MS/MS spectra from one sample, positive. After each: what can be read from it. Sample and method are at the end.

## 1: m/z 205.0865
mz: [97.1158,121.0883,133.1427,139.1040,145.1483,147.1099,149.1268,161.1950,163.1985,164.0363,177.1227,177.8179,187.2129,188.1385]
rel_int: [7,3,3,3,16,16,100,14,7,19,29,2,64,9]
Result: Tentative composition C12H13O3+. A better scan would help confirm this. Much of the strong signal is not assigned to this ion. Eluted at 1124 s.

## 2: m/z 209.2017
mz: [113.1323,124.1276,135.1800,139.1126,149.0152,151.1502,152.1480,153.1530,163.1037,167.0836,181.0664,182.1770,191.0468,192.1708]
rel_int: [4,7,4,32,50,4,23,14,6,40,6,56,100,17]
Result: The ion is C13H25N2+. A better scan would help confirm this. Eluted at 1165 s.

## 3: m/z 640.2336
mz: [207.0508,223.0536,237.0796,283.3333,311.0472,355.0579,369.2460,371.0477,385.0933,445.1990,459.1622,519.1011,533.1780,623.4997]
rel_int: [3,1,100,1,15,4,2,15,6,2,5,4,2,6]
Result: Candidate ion formulas, none certain: C32H38N3O9S+ (score 0.09, explains 86%). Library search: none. Eluted at 1175 s.

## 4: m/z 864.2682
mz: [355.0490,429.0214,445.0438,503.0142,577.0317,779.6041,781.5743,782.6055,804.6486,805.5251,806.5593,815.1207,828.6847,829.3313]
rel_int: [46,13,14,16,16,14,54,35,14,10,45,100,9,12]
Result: Reads as siloxane background ion. A better scan would help confirm this. Eluted at 1131 s.

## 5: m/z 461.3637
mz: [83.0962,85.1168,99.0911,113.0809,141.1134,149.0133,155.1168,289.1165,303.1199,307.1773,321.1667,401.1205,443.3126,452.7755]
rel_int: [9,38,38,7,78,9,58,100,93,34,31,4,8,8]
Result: The ion is C29H49O4+. A better scan would help confirm this. Much of the strong signal is not assigned to this ion. Eluted at 1147 s.

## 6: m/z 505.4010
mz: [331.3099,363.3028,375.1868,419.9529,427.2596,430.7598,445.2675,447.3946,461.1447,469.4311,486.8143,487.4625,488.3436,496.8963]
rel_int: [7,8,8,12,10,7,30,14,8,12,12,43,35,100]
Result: Tentative composition C30H53N2O4+. A better scan would help confirm this. Eluted at 1048 s.

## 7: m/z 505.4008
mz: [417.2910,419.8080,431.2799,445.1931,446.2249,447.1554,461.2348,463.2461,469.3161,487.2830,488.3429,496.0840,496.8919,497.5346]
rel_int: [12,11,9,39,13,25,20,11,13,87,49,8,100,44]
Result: Tentative composition C30H53N2O4+. A better scan would help confirm this. Much of the strong signal is not assigned to this ion. Eluted at 1143 s.

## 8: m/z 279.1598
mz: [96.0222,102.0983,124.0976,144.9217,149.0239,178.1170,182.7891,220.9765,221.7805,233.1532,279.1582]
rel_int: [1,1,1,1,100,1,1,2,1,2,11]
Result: Likely formula C16H22O4 ([M+H]+, ion C16H23O4+). Class: Benzene and substituted derivatives. Eluted at 1133 s.
Ranked candidates for C16H22O4 [M+H]+: Diisobutyl phthalate, CC(C)COC(=O)c1ccccc1C(=O)OCC(C)C 21%; Dibutyl phthalate, CCCCOC(=O)c1ccccc1C(=O)OCCCC 6%; Octyl hydrogen phthalate, CCCCCCCCOC(=O)c1ccccc1C(=O)O 6%; something else 67%
Peak formulas, by exact mass: 149.0239 = C8H5O3+ (C8H18O lost); 279.1582 = C16H23O4+ precursor

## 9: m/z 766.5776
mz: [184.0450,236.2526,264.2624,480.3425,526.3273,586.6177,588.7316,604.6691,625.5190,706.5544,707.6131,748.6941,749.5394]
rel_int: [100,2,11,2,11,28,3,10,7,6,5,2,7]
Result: Tentative composition C44H81NO7P+. A better scan would help confirm this. Eluted at 1171 s.

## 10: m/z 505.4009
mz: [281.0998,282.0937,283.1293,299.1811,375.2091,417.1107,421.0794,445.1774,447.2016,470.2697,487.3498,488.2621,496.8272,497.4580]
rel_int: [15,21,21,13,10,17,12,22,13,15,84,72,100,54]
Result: Tentative composition C30H53N2O4+. A better scan would help confirm this. Much of the strong signal is not assigned to this ion. Eluted at 1119 s.

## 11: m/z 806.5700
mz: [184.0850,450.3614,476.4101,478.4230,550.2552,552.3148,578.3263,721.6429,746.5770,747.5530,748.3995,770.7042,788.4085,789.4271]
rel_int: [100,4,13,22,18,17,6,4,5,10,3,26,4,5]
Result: Tentative composition C46H81NO8P+. A better scan would help confirm this. Eluted at 1098 s.

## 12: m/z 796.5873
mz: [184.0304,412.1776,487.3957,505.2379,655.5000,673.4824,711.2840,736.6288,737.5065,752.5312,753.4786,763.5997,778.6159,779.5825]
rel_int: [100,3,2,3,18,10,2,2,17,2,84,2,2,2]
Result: Tentative composition C45H83NO8P+. A better scan would help confirm this. Eluted at 1178 s.

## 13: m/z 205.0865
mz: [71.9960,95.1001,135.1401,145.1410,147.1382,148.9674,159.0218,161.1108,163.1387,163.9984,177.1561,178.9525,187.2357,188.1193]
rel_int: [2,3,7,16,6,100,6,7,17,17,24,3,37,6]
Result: Tentative composition C12H13O3+. A better scan would help confirm this. Much of the strong signal is not assigned to this ion. Eluted at 1064 s.

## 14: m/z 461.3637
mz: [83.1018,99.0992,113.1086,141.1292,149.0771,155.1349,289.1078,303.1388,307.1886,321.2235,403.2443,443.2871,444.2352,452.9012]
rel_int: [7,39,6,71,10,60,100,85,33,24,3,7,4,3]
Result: The ion is C29H49O4+. A better scan would help confirm this. Much of the strong signal is not assigned to this ion. Eluted at 1050 s.

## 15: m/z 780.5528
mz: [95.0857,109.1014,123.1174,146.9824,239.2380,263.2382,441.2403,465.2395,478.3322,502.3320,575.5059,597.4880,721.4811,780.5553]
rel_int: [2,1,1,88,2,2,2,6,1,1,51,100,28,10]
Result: Likely formula C42H80NO8P ([M+Na]+, ion C42H80NNaO8P+). Class: Glycerophospholipids. Eluted at 1128 s.
Peak formulas, by exact mass: 146.9824 = C2H5NaO4P+; 465.2395 = C23H39NaO6P+; 575.5059 = C37H67O4+; 721.4811 = C39H71NaO8P+ (C3H9N lost); 780.5553 = C42H80NNaO8P+ precursor

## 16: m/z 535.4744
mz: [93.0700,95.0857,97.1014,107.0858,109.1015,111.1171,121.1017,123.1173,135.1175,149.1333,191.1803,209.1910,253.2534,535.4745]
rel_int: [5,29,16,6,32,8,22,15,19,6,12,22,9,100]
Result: Tentative composition C34H63O4+. Eluted at 1073 s.
Peak formulas, by exact mass: 93.0700 = C7H9+; 95.0857 = C7H11+; 97.1014 = C7H13+; 107.0858 = C8H11+; 109.1015 = C8H13+; 111.1171 = C8H15+; 121.1017 = C9H13+; 123.1173 = C9H15+; 135.1175 = C10H15+; 149.1333 = C11H17+; 191.1803 = C14H23+; 209.1910 = C14H25O+; 253.2534 = C17H33O+; 535.4745 = C34H63O4+ precursor

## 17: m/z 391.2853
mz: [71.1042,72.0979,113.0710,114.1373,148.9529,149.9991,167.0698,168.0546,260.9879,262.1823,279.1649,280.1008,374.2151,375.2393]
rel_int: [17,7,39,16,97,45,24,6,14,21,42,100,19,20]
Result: Tentative composition C24H39O4+. A better scan would help confirm this. Much of the strong signal is not assigned to this ion. Eluted at 1056 s.

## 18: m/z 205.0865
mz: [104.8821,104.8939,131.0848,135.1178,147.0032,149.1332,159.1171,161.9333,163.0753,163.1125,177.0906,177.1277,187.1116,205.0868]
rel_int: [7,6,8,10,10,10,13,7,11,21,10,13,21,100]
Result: Tentative composition C12H13O3+. A better scan would help confirm this. Eluted at 1039 s.

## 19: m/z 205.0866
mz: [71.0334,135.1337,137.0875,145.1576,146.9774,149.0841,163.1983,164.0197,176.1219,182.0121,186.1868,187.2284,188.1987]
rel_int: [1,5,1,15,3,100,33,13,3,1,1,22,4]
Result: Tentative composition C12H13O3+. A better scan would help confirm this. Much of the strong signal is not assigned to this ion. Eluted at 1185 s.

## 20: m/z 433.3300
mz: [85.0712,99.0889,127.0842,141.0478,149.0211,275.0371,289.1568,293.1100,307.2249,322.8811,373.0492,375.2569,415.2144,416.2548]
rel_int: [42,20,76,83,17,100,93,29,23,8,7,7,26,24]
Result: Tentative composition C27H45O4+. A better scan would help confirm this. Much of the strong signal is not assigned to this ion. Eluted at 1058 s.

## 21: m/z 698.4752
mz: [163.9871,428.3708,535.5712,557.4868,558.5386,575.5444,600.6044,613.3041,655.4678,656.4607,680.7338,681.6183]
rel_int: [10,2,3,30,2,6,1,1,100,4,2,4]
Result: Likely formula C36H70NO8P ([M+Na]+, ion C36H70NNaO8P+). Class: Glycerophospholipids. A better scan would help confirm this. Eluted at 1079 s.
Peak formulas, by exact mass: 655.4678 = C35H69NaO7P+ (HNCO lost)

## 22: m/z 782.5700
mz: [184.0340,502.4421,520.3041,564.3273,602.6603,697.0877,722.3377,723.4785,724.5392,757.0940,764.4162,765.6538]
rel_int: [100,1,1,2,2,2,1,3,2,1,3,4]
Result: Tentative composition C44H81NO8P+. A better scan would help confirm this. Eluted at 1052 s.

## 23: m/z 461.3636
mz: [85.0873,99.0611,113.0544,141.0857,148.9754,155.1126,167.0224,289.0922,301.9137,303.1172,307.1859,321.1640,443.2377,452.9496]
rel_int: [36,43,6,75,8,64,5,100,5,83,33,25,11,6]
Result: The ion is C29H49O4+. A better scan would help confirm this. Much of the strong signal is not assigned to this ion. Eluted at 1123 s.

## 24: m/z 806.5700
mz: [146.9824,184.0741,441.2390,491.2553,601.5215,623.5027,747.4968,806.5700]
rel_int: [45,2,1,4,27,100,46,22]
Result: Tentative composition C44H82NNaO8P+. Class: Glycerophospholipids. A better scan would help confirm this. Eluted at 1163 s.
Peak formulas, by exact mass: 146.9824 = C2H5NaO4P+; 601.5215 = C39H69O4+; 747.4968 = C41H73NaO8P+ (C3H9N lost); 806.5700 = C44H82NNaO8P+ precursor

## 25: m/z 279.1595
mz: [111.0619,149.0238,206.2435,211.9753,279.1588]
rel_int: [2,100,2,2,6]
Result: Likely formula C16H22O4 ([M+H]+, ion C16H23O4+). Class: Benzene and substituted derivatives. Eluted at 1092 s.
Ranked candidates for C16H22O4 [M+H]+: Dibutyl phthalate, CCCCOC(=O)c1ccccc1C(=O)OCCCC 30%; Octyl hydrogen phthalate, CCCCCCCCOC(=O)c1ccccc1C(=O)O 6%; Diisobutyl phthalate, CC(C)COC(=O)c1ccccc1C(=O)OCC(C)C 6%; something else 58%
Peak formulas, by exact mass: 149.0238 = C8H5O3+ (C8H18O lost); 279.1588 = C16H23O4+ precursor

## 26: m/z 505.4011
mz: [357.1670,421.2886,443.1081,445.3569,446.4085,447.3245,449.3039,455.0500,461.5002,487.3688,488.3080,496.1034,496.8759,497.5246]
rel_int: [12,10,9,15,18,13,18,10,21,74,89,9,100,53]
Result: Tentative composition C30H53N2O4+. A better scan would help confirm this. Eluted at 1087 s.

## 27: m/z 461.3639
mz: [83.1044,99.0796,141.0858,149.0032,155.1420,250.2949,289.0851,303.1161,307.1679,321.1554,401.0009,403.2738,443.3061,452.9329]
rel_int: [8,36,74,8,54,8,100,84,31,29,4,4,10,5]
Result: Tentative composition C29H49O4+. A better scan would help confirm this. Much of the strong signal is not assigned to this ion. Eluted at 1173 s.

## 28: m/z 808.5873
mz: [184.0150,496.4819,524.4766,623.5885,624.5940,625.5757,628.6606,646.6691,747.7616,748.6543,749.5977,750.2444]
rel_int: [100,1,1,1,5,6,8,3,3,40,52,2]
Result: Tentative composition C46H83NO8P+. Eluted at 1159 s.

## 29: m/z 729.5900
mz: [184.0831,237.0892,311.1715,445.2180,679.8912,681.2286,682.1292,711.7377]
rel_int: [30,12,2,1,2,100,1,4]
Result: Tentative composition C41H82N2O6P+. A better scan would help confirm this. Much of the strong signal is not assigned to this ion. Eluted at 1114 s.

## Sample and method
MS platform: LTQ Velos ETD
Sample: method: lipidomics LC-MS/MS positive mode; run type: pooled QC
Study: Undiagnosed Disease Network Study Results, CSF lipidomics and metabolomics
